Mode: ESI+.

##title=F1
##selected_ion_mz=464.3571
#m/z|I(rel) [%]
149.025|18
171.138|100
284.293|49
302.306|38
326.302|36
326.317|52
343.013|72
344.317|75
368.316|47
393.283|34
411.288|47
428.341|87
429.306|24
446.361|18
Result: Neutral losses: C6H10O5 to 302.306, C6H12O6 to 284.293. tR 137 s.

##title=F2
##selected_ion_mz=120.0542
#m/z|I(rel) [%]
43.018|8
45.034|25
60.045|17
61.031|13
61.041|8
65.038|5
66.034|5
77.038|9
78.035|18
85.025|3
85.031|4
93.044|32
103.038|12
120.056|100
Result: Neutral losses: HCN to 93.044. Low-mass fragments fit 66.034 C4H4N+, 60.045 C2H6NO+, 45.034 C2H5O+, 43.018 C2H3O+. tR 137 s.

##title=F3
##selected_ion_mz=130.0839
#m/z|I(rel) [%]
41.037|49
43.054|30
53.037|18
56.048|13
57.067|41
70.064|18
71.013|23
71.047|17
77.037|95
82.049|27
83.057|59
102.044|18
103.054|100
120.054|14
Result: Best ion formula, uncertain: C6H12NO2+. Possibly formed in the source. tR 138 s.
Annotated peaks: 77.037: C6H5+ (loss of 2 H2O + NH3); 71.047: C4H7O+ (loss of C2H5NO); 71.013: C3H3O2+ (loss of C3H9N); 70.064: C4H8N+ (loss of C2H4O2); 56.048: C3H6N+ (loss of C3H6O2); 53.037: C4H5+ (loss of C2H7NO2); 43.054: C3H7+ (loss of C3H5NO2); 41.037: C3H5+ (loss of C3H7NO2)

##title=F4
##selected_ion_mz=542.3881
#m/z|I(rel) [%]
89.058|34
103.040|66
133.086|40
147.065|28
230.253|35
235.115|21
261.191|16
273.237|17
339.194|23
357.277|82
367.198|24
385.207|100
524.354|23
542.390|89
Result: Low-mass fragments fit 89.058 C4H9O2+. Often a marker: 89.058 (polyethylene glycol unit); isomers are possible. tR 138 s.

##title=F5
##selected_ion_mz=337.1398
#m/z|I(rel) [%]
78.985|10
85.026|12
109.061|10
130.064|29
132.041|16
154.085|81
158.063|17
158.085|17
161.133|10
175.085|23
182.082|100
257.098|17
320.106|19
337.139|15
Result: Formula candidates: C13H25N2O6S+ (92% of fragment height). tR 138 s.

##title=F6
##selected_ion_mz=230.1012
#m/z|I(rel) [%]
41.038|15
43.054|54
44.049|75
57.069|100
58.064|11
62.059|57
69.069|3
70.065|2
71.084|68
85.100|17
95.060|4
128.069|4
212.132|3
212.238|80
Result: Low-mass fragments fit 85.100 C6H13+, 71.084 C5H11+, 62.059 C2H8NO+, 58.064 C3H8N+, 57.069 C4H9+, 44.049 C2H6N+, 43.054 C3H7+, 41.038 C3H5+. tR 140 s.

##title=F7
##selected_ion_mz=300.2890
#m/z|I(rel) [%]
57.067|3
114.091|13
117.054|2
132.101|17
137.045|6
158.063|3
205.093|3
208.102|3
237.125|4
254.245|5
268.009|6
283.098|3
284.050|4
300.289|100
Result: Best ion formula, uncertain: C18H38NO2+. tR 140 s.

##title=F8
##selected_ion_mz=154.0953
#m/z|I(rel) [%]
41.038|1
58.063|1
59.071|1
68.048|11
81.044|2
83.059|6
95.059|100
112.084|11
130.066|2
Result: [M+H]+ of C7H11N3O; a weak lead is N-Acetylhistamine, CC(=O)NCCc1c[nH]cn1 or something close to it. tR 140 s.
Candidates for C7H11N3O [M+H]+, with the chance of each: N-Acetylhistamine, CC(=O)NCCc1c[nH]cn1, p=29%; other, p=71%
Annotated peaks: 95.059: C5H7N2+ (loss of C2H5NO); 83.059: C4H7N2+ (loss of C3H5NO); 68.048: C4H6N+ (loss of C3H6N2O)

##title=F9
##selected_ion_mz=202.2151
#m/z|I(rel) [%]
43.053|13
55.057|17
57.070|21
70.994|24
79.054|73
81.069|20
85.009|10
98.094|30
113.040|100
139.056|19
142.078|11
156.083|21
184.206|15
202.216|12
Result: Neutral losses: H2O to 184.206. Low-mass fragments fit 57.070 C4H9+, 43.053 C3H7+. tR 142 s.

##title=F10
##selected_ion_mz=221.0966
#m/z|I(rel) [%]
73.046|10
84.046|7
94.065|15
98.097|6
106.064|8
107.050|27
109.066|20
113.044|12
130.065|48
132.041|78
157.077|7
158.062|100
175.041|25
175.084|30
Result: Low-mass fragments fit 98.097 C6H12N+, 84.046 C4H6NO+. tR 142 s.

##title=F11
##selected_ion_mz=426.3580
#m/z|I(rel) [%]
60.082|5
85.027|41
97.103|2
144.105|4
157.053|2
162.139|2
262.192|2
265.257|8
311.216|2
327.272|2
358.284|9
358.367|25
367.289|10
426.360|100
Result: Best ion formula, uncertain: C25H48NO4+. Class: Fatty Acyls. tR 142 s.
Annotated peaks: 426.360: precursor; 85.027: C4H5O2+; 60.082: C3H10N+

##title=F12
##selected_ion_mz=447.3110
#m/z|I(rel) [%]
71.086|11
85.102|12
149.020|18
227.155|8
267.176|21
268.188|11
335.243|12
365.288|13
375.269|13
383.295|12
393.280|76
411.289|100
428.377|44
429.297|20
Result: Ion formula C27H43O5+; adduct and structure open. A better scan would help confirm this. tR 142 s.
Annotated peaks: 429.297: C27H41O4+ (loss of H2O); 411.289: C27H39O3+ (loss of 2 H2O); 393.280: C27H37O2+ (loss of 3 H2O); 383.295: C26H39O2+ (loss of CH2O2 + H2O); 375.269: C27H35O+ (loss of H8O4); 85.102: C6H13+; 71.086: C5H11+

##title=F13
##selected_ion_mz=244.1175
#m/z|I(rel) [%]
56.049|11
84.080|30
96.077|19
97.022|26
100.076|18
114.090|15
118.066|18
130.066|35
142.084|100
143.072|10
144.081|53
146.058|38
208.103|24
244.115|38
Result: Formula candidates: C11H18NO5+ (67% of fragment height). The first would be C11H17NO5 as [M+H]+. Assuming C11H18NO5+: fragments: 146.058 C9H8NO+, 144.081 C10H10N+, 142.084 C7H12NO2+, 118.066 C8H8N+, 114.090 C6H12NO+, 100.076 C5H10NO+, 84.080 C5H10N+, 56.049 C3H6N+. tR 142 s.

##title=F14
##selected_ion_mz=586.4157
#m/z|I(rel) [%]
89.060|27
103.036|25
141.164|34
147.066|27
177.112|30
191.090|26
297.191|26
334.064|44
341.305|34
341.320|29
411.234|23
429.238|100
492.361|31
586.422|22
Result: Low-mass fragments fit 141.164 C10H21+, 89.060 C4H9O2+. Often a marker: 89.060 (polyethylene glycol unit); isomers are possible. tR 143 s.

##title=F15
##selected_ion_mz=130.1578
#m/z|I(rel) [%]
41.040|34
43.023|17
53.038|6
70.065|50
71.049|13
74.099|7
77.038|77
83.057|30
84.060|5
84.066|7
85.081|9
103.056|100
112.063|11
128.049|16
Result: Best ion formula, uncertain: C8H20N+. Some main peaks are unassigned, so the spectrum may be mixed. tR 143 s.

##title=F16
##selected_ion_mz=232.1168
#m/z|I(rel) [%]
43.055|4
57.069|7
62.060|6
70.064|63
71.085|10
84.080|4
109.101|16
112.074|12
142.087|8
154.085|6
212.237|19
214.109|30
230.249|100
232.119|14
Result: Ion formula C10H18NO5+; adduct and structure open. A better scan would help confirm this. tR 143 s.

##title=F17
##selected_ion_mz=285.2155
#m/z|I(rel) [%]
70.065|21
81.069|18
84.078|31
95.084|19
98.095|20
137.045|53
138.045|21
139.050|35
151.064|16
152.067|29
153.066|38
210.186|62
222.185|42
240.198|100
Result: Neutral losses: C2H5NO2 to 210.186. Low-mass fragments fit 98.095 C6H12N+, 70.065 C4H8N+. Often a marker: 70.065 (proline immonium); isomers are possible. tR 143 s.

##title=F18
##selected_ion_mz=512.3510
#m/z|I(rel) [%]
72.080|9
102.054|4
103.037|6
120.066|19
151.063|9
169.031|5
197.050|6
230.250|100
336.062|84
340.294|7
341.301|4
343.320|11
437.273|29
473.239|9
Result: Low-mass fragments fit 103.037 C4H7O3+, 72.080 C4H10N+. tR 144 s.

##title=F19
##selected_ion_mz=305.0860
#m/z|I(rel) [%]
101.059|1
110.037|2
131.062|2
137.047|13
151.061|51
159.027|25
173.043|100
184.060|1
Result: Formula candidates: C13H13N4O5+ (96% of fragment height). Neutral losses: C5H8O4 to 173.043, C6H10O4 to 159.027. tR 144 s.

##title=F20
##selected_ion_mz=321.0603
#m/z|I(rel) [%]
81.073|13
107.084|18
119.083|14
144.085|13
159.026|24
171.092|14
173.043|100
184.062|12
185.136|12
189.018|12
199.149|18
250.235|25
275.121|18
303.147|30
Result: Neutral losses: C5H8O4 to 189.018. tR 145 s.

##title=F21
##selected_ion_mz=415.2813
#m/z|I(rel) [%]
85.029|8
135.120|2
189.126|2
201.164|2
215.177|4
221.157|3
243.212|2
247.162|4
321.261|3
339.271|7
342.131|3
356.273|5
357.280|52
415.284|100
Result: [M+Na]+ of C24H40O4; a weak lead is Deoxycholic acid, CC(CCC(=O)O)C1CCC2C3CCC4CC(O)CCC4(C)C3CC(O)C12C or something close to it. Class: Steroids and steroid derivatives. tR 146 s.
Candidates for C24H40O4 [M+Na]+, with the chance of each: Deoxycholic acid, CC(CCC(=O)O)C1CCC2C3CCC4CC(O)CCC4(C)C3CC(O)C12C, p=11%; ChenoDeoxyCholic acid, CC(CCC(=O)O)C1CCC2C3C(O)CC4CC(O)CCC4(C)C3CCC12C, p=4%; 11beta,12beta-Dihydroxy-5beta-cholan-24-oic Acid, CC(CCC(=O)O)C1CCC2C3CCC4CCCCC4(C)C3C(O)C(O)C12C, p=4%; 2beta,3alpha-Dihydroxy-5beta-cholan-24-oic Acid, CC(CCC(=O)O)C1CCC2C3CCC4CC(O)C(O)CC4(C)C3CCC12C, p=3%; other, p=78%
Annotated peaks: 415.284: precursor; 357.280: C24H37O2+ (loss of H3NaO2); 201.164: C15H21+; 85.029: C4H5O2+

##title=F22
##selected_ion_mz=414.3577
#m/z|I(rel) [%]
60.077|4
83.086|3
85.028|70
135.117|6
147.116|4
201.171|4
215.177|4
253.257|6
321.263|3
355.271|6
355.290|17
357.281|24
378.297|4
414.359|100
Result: Best ion formula, uncertain: C24H48NO4+. A better scan would help confirm this. tR 147 s.
Annotated peaks: 414.359: precursor; 215.177: C16H23+; 147.116: C11H15+; 135.117: C10H15+; 85.028: C4H5O2+; 83.086: C6H11+

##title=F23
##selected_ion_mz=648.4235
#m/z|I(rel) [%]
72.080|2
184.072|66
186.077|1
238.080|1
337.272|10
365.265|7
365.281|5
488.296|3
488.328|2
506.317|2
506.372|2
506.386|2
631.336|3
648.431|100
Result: Formula candidates: C40H58NO6+ (90% of fragment height); C33H63NO9P+ (94% of fragment height). tR 147 s.

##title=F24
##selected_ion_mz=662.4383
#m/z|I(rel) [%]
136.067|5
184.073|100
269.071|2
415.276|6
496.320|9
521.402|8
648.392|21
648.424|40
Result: Tentatively the lipid PS O-28:2 (C34H64NO9P, [M+H]+). tR 147 s.
Annotated peaks: 648.424: C33H63NO9P+ (loss of CH2); 415.276: C19H44O7P+

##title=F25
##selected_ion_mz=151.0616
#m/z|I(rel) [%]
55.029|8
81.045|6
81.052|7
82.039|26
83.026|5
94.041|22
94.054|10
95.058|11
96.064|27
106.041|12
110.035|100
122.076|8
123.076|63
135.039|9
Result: Neutral losses: CH3NO to 106.041. Low-mass fragments fit 81.045 C4H5N2+, 55.029 C2H3N2+. tR 147 s.

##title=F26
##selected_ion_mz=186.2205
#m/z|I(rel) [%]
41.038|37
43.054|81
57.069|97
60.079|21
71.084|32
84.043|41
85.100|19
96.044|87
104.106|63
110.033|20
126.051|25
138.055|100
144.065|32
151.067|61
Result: Best ion formula, uncertain: C12H28N+. Some main peaks are unassigned, so the spectrum may be mixed. tR 147 s.

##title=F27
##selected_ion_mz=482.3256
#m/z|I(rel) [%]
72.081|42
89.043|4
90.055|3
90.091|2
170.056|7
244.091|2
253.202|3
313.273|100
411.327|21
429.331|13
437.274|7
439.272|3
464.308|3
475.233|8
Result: Formula candidates: C27H48NO4S+ (80% of fragment height). Low-mass fragments fit 72.081 C4H10N+. tR 147 s.

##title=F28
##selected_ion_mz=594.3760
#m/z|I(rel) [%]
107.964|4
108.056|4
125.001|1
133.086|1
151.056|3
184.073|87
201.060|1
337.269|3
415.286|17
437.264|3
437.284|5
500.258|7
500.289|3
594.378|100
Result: Likely the lipid PC 21:1;O (C29H56NO9P, [M+H]+). tR 147 s.
Annotated peaks: 594.378: precursor; 415.286: C26H39O4+

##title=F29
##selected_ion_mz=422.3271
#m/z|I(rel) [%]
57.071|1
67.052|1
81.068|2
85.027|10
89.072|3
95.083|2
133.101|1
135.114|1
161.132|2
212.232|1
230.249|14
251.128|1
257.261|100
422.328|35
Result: Best ion formula, uncertain: C25H44NO4+. A better scan would help confirm this. Some main peaks are unassigned, so the spectrum may be mixed. tR 148 s.

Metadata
Study design: Metabolites in vinegar were profiled by UPLC-QTOF-MS.
Preparation in this study: UPLC-QTOF-MS of vinegar, positive mode.
Sample: method: positive mode UPLC-QTOF; run type: pooled QC
Data set: Analysis of metabolites in vinegar using UPLC-Qtof-MS
